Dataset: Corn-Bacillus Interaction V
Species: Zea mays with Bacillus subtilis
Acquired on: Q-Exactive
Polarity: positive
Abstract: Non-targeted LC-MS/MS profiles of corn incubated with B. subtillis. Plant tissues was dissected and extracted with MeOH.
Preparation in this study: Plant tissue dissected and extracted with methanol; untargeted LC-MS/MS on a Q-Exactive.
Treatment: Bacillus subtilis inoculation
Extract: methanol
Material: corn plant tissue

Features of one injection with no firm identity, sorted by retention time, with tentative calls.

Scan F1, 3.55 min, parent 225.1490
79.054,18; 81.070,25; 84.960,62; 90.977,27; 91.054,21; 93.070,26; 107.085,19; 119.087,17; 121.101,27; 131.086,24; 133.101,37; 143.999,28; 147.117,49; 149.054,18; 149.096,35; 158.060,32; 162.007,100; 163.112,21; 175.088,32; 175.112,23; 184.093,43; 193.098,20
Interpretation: The ion is C13H21O3+. Much of the strong signal is not assigned to this ion.

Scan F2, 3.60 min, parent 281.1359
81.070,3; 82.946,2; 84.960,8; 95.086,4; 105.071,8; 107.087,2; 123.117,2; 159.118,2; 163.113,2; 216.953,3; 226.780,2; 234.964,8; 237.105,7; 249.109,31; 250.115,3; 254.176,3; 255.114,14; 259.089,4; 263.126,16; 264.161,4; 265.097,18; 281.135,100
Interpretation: Likely formula C13H22O5 ([M+Na]+, ion C13H22NaO5+).

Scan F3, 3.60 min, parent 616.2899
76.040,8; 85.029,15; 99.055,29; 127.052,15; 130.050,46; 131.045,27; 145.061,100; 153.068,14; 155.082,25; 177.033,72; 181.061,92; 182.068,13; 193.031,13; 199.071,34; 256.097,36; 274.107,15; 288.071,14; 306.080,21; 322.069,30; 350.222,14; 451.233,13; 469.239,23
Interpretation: By mass alone: 145.061 C5H9N2O3+, 130.050 C5H8NO3+, 99.055 C4H7N2O+, 85.029 C4H5O2+, 76.040 C2H6NO2+.
